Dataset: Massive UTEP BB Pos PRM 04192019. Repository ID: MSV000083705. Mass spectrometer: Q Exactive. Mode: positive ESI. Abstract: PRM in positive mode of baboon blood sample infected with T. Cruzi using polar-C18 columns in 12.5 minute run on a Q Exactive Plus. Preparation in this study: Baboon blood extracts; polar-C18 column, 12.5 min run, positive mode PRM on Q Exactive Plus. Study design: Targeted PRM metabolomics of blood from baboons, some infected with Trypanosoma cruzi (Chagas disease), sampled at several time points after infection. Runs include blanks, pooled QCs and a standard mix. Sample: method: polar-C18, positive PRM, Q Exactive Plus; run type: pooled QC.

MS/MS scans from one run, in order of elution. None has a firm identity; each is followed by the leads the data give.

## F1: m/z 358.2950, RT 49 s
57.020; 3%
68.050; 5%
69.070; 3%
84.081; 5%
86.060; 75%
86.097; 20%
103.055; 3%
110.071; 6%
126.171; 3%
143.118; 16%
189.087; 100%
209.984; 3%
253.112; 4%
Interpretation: Small ions: 86.097 C5H12N+, 86.060 C4H8NO+. No confident formula. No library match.

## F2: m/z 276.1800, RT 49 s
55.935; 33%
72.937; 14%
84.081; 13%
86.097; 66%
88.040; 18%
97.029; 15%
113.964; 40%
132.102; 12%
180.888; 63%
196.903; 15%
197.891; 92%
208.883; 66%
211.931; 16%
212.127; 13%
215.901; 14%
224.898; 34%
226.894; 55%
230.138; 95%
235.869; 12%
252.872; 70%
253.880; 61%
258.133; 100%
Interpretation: Reads as inorganic or metal-containing ion. A better scan would help confirm this. Estimated probability 0.78.

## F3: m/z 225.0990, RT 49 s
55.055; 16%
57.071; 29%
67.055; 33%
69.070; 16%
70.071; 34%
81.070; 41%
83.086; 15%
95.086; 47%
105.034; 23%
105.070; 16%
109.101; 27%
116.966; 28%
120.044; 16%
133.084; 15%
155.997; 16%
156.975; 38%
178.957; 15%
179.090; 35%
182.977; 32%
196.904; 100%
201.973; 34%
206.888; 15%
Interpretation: Reads as inorganic or metal-containing ion. A better scan would help confirm this. Estimated probability 0.78.

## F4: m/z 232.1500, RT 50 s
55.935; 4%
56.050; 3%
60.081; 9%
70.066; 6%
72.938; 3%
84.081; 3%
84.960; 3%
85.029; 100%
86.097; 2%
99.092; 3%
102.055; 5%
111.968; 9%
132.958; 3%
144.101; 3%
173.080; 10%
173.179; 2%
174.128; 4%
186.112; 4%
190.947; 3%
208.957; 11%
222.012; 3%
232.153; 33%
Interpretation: Small ions: 70.066 C4H8N+, 60.081 C3H10N+. No confident formula. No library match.

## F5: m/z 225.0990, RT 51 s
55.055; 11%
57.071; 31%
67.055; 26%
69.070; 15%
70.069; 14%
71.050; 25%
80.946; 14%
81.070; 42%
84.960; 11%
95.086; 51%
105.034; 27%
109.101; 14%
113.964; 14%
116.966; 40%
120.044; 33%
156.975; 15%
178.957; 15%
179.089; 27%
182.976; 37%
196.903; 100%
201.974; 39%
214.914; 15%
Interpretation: Reads as inorganic or metal-containing ion. A better scan would help confirm this. Estimated probability 0.78.

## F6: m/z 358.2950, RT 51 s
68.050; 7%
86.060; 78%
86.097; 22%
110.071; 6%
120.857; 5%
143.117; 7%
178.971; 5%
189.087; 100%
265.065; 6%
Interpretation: Small ions: 86.097 C5H12N+, 86.060 C4H8NO+, 68.050 C4H6N+. No confident formula. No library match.

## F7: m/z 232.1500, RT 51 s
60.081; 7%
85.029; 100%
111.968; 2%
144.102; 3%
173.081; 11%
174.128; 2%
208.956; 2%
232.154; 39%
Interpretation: Small ions: 60.081 C3H10N+. No confident formula. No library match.

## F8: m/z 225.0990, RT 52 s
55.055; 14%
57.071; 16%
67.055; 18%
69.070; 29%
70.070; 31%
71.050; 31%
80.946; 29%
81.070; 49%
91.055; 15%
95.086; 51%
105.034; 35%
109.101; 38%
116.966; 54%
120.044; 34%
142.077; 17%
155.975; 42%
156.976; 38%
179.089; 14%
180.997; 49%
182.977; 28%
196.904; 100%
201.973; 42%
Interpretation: Small ions: 109.101 C8H13+, 95.086 C7H11+, 91.055 C7H7+, 81.070 C6H9+, 69.070 C5H9+, 67.055 C5H7+, 57.071 C4H9+, 55.055 C4H7+. No confident formula. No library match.

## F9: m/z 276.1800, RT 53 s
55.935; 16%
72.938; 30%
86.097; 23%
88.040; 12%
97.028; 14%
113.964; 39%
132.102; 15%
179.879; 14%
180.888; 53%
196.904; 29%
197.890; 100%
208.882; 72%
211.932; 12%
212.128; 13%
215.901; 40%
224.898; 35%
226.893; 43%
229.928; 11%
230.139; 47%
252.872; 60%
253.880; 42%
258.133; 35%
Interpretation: Reads as inorganic or metal-containing ion. Estimated probability 0.80.

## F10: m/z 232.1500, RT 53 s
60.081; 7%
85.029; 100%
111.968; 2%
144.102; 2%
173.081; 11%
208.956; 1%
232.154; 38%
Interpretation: Small ions: 60.081 C3H10N+. No confident formula. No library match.

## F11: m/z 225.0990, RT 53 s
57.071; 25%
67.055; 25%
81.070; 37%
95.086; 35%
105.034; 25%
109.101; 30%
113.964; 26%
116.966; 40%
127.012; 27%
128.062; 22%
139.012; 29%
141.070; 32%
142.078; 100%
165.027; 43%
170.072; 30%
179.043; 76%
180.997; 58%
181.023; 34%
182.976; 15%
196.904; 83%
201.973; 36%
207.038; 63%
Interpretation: Small ions: 109.101 C8H13+, 95.086 C7H11+, 81.070 C6H9+, 67.055 C5H7+, 57.071 C4H9+. No confident formula. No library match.

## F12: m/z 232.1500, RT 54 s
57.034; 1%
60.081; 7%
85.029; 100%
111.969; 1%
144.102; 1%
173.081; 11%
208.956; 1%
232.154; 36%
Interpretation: Small ions: 60.081 C3H10N+. No confident formula. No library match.

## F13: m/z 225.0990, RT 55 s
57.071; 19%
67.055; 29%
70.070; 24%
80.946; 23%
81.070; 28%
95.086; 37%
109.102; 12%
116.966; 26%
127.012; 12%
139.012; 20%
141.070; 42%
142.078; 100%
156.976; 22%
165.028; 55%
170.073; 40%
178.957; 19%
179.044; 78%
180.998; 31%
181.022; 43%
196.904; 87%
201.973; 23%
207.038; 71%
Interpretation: Small ions: 109.102 C8H13+, 95.086 C7H11+, 81.070 C6H9+, 67.055 C5H7+, 57.071 C4H9+. No confident formula. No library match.

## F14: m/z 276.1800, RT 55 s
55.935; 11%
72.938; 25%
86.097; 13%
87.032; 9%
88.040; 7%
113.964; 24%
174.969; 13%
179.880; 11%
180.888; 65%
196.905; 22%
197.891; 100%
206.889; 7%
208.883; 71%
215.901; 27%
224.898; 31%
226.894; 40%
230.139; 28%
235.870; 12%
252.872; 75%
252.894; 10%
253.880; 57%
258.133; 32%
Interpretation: Reads as inorganic or metal-containing ion. Estimated probability 0.80.

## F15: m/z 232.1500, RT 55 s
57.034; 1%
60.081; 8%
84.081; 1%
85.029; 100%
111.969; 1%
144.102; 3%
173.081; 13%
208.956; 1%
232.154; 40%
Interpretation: Small ions: 60.081 C3H10N+. No confident formula. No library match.

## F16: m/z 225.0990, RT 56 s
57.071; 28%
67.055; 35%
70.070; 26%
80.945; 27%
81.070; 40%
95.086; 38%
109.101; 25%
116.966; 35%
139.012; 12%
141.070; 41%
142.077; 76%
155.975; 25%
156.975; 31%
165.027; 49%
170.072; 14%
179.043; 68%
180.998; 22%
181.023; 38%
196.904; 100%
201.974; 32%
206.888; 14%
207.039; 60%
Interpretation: Small ions: 95.086 C7H11+, 81.070 C6H9+, 67.055 C5H7+, 57.071 C4H9+. No confident formula. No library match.

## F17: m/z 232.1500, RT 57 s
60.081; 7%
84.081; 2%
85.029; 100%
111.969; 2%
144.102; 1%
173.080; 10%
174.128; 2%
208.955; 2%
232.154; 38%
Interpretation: Small ions: 60.081 C3H10N+. No confident formula. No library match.

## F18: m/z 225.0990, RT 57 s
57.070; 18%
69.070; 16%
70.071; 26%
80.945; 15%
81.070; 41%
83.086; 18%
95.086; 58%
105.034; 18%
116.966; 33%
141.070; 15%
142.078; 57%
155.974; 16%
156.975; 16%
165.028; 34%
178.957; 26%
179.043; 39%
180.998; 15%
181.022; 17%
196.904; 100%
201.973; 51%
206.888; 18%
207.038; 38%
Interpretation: Small ions: 95.086 C7H11+, 83.086 C6H11+, 81.070 C6H9+, 69.070 C5H9+, 57.070 C4H9+. No confident formula. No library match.

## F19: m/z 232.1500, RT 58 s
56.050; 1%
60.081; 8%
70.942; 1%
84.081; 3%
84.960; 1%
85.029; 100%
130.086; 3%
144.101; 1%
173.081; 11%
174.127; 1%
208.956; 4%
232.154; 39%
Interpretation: Small ions: 60.081 C3H10N+. No confident formula. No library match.

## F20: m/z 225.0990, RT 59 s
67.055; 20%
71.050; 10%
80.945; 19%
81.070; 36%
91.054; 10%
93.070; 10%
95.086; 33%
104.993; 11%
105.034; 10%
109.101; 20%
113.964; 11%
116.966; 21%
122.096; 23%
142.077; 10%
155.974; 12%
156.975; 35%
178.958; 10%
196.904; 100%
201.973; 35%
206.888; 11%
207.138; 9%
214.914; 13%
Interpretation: Small ions: 109.101 C8H13+, 95.086 C7H11+, 93.070 C7H9+, 91.054 C7H7+, 81.070 C6H9+, 67.055 C5H7+. No confident formula. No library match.

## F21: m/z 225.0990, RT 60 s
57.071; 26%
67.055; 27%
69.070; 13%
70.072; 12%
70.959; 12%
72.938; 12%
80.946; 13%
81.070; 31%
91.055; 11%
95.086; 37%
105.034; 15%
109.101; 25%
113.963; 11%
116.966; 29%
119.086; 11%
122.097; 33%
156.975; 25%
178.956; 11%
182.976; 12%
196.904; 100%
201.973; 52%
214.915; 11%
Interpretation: Small ions: 122.097 C8H12N+, 119.086 C9H11+, 109.101 C8H13+, 95.086 C7H11+, 81.070 C6H9+, 69.070 C5H9+, 67.055 C5H7+, 57.071 C4H9+. No confident formula. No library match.

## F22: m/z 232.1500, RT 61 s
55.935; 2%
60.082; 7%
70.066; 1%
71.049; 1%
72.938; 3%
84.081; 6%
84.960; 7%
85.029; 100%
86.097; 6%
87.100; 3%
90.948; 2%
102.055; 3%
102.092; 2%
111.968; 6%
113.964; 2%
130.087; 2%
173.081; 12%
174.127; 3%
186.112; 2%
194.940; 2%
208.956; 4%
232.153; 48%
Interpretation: Small ions: 86.097 C5H12N+, 84.081 C5H10N+, 60.082 C3H10N+. No confident formula. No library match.
